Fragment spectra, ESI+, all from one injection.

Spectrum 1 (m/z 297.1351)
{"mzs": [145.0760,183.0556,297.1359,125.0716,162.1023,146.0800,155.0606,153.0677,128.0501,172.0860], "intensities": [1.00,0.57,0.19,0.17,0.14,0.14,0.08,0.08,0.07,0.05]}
Tentatively O=C1NC(Cc2ncnc3ccccc23)C(=O)N2CCCC12 or a related isomer (C16H16N4O2, [M+H]+). Class: Carboxylic acids and derivatives. Retention time: 3.8 min.
Candidates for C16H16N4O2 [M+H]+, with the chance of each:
  O=C1NC(Cc2ncnc3ccccc23)C(=O)N2CCCC12 63%
  none of these 37%
Peaks:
  297.1359: C16H17N4O2+ precursor
  183.0556: C11H7N2O+ (loss of C5H10N2O)
  172.0860: C10H10N3+ (loss of C6H7NO2)
  162.1023: C9H12N3+ (loss of C7H5NO2)
  155.0606: C10H7N2+ (loss of C6H10N2O2)
  145.0760: C9H9N2+ (loss of C7H8N2O2)
  128.0501: C9H6N+ (loss of C7H11N3O2)
  125.0716: C6H9N2O+ (loss of C10H8N2O)

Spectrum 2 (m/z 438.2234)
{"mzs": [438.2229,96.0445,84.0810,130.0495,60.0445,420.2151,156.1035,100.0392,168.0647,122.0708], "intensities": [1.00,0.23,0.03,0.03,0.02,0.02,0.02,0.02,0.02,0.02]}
Candidate ion formulas, none certain: C21H32N3O7+ 0.37. By mass alone: 130.0495 C5H8NO3+, 122.0708 C6H8N3+, 100.0392 C4H6NO2+, 96.0445 C5H6NO+, 84.0810 C5H10N+, 60.0445 C2H6NO+. Retention time: 3.9 min.

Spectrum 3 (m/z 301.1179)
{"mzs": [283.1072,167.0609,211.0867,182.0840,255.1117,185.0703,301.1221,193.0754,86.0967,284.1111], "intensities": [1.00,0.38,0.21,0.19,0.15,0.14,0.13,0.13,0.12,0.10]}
[M+H]+ of C16H16N2O4; best candidate, uncertain: 3,4,5-trihydroxy-1-(9H-pyrido[3,4-b]indol-1-yl)pentan-1-one, O=C(CC(O)C(O)CO)c1nccc2c1[nH]c1ccccc12. Class: Harmala alkaloids. Retention time: 3.9 min.
Candidates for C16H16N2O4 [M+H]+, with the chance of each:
  3,4,5-trihydroxy-1-(9H-pyrido[3,4-b]indol-1-yl)pentan-1-one, O=C(CC(O)C(O)CO)c1nccc2c1[nH]c1ccccc12 53%
  none of these 47%
Peaks:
  283.1072: C16H15N2O3+ (loss of H2O)
  255.1117: C15H15N2O2+ (loss of CH2O2)
  211.0867: C13H11N2O+ (loss of C3H6O3)
  193.0754: C13H9N2+ (loss of C3H8O4)
  185.0703: C11H9N2O+ (loss of C5H8O3)
  182.0840: C12H10N2+•
  167.0609: C11H7N2+ (loss of C5H10O4)

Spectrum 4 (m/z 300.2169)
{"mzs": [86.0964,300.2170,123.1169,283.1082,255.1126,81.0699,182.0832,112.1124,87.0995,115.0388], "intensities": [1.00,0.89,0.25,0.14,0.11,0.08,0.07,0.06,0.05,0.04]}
C16H30NO4+; most likely C16H29NO4 as [M+H]+. No structure assigned. Retention time: 3.9 min.
Candidates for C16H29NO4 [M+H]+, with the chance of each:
  CCN1C(C)(C)CC(OC(=O)CCC(=O)OC)CC1(C)C 31%
  CCN1C(C)(C)CC(OC(=O)CCCC(=O)O)CC1(C)C (in silico) 10%
  none of these 59%
Peaks:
  300.2170: C16H30NO4+ precursor
  123.1169: C9H15+ (loss of C7H15NO4)
  115.0388: C5H7O3+ (loss of C11H23NO)
  112.1124: C7H14N+ (loss of C9H16O4)
  86.0964: C5H12N+
  81.0699: C6H9+

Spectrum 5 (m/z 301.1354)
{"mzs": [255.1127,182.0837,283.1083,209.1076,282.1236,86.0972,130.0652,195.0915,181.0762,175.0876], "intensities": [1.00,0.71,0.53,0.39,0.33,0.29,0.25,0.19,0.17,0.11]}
Probably not a sample metabolite as such: calcium adduct ion, CaC11H25N4OS+. Retention time: 4.0 min.

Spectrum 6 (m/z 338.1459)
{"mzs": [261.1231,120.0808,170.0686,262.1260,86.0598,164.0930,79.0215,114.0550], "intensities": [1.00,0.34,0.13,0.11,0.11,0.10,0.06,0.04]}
By mass alone: 120.0808 C8H10N+, 86.0598 C4H8NO+. Often a marker: 120.0808 (phenylalanine immonium); isomers are possible. Retention time: 4.0 min.

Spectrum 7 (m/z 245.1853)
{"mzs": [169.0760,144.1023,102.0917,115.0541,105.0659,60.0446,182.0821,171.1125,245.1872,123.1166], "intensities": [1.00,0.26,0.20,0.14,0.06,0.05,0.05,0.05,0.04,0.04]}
By mass alone: 144.1023 C7H14NO2+, 105.0659 C3H9N2O2+, 102.0917 C5H12NO+, 60.0446 C2H6NO+. Retention time: 4.0 min.

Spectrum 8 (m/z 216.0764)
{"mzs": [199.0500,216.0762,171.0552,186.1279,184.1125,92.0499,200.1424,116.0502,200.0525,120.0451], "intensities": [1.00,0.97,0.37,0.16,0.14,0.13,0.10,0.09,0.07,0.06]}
[M+H]+ of C11H9N3O2; best candidate, uncertain: 3-(4-oxo-3H-quinazolin-2-yl)prop-2-enamide, NC(=O)C=Cc1nc2ccccc2c(=O)[nH]1. Class: Diazanaphthalenes. Retention time: 4.0 min.
Candidates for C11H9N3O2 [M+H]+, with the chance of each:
  3-(4-oxo-3H-quinazolin-2-yl)prop-2-enamide, NC(=O)C=Cc1nc2ccccc2c(=O)[nH]1 52%
  3-(4-oxoquinazolin-3-yl)prop-2-enamide, NC(=O)C=Cn1cnc2ccccc2c1=O 6%
  N-[(Z)-2-(4-oxo-3H-quinazolin-2-yl)ethenyl]formamide, O=CNC=Cc1nc2ccccc2c(=O)[nH]1 3%
  none of these 39%
Peaks:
  216.0762: C11H10N3O2+ precursor
  199.0500: C11H7N2O2+ (loss of NH3)
  171.0552: C10H7N2O+ (loss of CH3NO)
  120.0451: C7H6NO+ (loss of C4H4N2O)
  116.0502: C8H6N+ (loss of C3H4N2O2)
  92.0499: C6H6N+ (loss of C5H4N2O2)

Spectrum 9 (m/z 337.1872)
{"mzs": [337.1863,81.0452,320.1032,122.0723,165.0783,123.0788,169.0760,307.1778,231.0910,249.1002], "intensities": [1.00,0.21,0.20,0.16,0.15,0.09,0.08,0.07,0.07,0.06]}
Neutral losses: CH2O to 307.1778. By mass alone: 81.0452 C4H5N2+. Retention time: 4.0 min.

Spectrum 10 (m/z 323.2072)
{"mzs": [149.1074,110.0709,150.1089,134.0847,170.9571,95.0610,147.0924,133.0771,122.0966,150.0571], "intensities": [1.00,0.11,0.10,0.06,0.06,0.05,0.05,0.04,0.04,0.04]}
Candidate ion formulas, none certain: C16H27N4O3+ 0.47. By mass alone: 149.1074 C9H13N2+, 110.0709 C5H8N3+, 95.0610 C5H7N2+. Retention time: 4.1 min.

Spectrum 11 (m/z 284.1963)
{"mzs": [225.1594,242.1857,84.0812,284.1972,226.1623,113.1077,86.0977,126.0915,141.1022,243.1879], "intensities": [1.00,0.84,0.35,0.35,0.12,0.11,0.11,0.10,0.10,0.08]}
C14H26N3O3+; most likely C14H25N3O3 as [M+H]+. No structure assigned. Retention time: 4.1 min.
Candidates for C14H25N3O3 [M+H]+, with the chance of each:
  CC(=O)NCCCCC1NC(=O)C(CC(C)C)NC1=O (in silico) 13%
  none of these 87%
Peaks:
  284.1972: C14H26N3O3+ precursor
  242.1857: C12H24N3O2+ (loss of C2H2O)
  225.1594: C12H21N2O2+ (loss of C2H5NO)
  141.1022: C7H13N2O+ (loss of C7H13NO2)
  126.0915: C7H12NO+ (loss of C7H14N2O2)
  113.1077: C6H13N2+ (loss of C8H13NO3)
  84.0812: C5H10N+

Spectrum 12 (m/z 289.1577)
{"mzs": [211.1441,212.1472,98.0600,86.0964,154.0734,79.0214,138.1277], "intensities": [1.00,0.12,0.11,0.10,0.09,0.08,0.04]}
Candidate ion formulas, none certain: C13H25N2O3S+ 0.88. If right, neutral C13H24N2O3S, [M+H]+. Under C13H25N2O3S+: peaks explained: 211.1441 C11H19N2O2+, 98.0600 C5H8NO+, 86.0964 C5H12N+, 79.0214 C2H7OS+. Retention time: 4.1 min.

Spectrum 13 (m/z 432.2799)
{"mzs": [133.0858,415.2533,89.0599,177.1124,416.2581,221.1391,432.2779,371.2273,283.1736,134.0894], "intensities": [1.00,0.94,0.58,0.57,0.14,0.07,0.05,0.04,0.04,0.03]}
[M+NH4]+ of C18H38O10, probably Nonaethylene glycol, OCCOCCOCCOCCOCCOCCOCCOCCOCCO. Class: Organooxygen compounds. Retention time: 4.2 min.
Candidates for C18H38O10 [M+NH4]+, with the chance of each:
  Nonaethylene glycol, OCCOCCOCCOCCOCCOCCOCCOCCOCCO 86%
  none of these 14%
Peaks:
  432.2779: C18H42NO10+ precursor
  415.2533: C18H39O10+ (loss of NH3)
  371.2273: C16H35O9+ (loss of C2H7NO)
  221.1391: C10H21O5+
  177.1124: C8H17O4+
  133.0858: C6H13O3+
  89.0599: C4H9O2+

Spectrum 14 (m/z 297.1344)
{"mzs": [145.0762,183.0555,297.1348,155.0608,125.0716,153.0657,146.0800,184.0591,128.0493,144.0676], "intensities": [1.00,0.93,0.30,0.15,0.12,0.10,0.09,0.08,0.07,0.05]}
Tentatively O=C1NC(Cc2ncnc3ccccc23)C(=O)N2CCCC12 or a related isomer (C16H16N4O2, [M+H]+). Class: Carboxylic acids and derivatives. Retention time: 4.2 min.
Candidates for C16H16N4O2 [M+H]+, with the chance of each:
  O=C1NC(Cc2ncnc3ccccc23)C(=O)N2CCCC12 64%
  none of these 36%
Peaks:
  297.1348: C16H17N4O2+ precursor
  183.0555: C11H7N2O+ (loss of C5H10N2O)
  155.0608: C10H7N2+ (loss of C6H10N2O2)
  153.0657: C7H9N2O2+ (loss of C9H8N2)
  145.0762: C9H9N2+ (loss of C7H8N2O2)
  128.0493: C9H6N+ (loss of C7H11N3O2)
  125.0716: C6H9N2O+ (loss of C10H8N2O)

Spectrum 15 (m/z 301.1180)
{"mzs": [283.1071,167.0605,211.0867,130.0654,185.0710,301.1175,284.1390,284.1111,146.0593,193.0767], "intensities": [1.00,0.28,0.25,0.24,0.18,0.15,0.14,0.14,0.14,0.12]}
[M+H]+ of C16H16N2O4; best candidate, uncertain: 3,4,5-trihydroxy-1-(9H-pyrido[3,4-b]indol-1-yl)pentan-1-one, O=C(CC(O)C(O)CO)c1nccc2c1[nH]c1ccccc12. Retention time: 4.3 min.
Candidates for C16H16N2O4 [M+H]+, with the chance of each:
  3,4,5-trihydroxy-1-(9H-pyrido[3,4-b]indol-1-yl)pentan-1-one, O=C(CC(O)C(O)CO)c1nccc2c1[nH]c1ccccc12 51%
  3,4,5-trihydroxy-2-(9H-pyrido[3,4-b]indol-1-yl)pentanal, O=CC(c1nccc2c1[nH]c1ccccc12)C(O)C(O)CO 4%
  none of these 45%
Peaks:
  301.1175: C16H17N2O4+ precursor
  283.1071: C16H15N2O3+ (loss of H2O)
  211.0867: C13H11N2O+ (loss of C3H6O3)
  193.0767: C13H9N2+ (loss of C3H8O4)
  185.0710: C11H9N2O+ (loss of C5H8O3)
  167.0605: C11H7N2+ (loss of C5H10O4)
  146.0593: C9H8NO+ (loss of C7H9NO3)
  130.0654: C9H8N+ (loss of C7H9NO4)

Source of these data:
Organism: Streptomyces sp. BRA-346
Acquired on: ESI-qQTOF Impact II
Study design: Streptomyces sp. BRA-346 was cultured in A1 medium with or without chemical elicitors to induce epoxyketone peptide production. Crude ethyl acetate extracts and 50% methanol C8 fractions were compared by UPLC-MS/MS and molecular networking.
Dose: 50 uM
Medium: A1 medium
Treatment: sodium butyrate
Data set: Streptomyces sp. BRA-346 ChemicalElicitation
MassIVE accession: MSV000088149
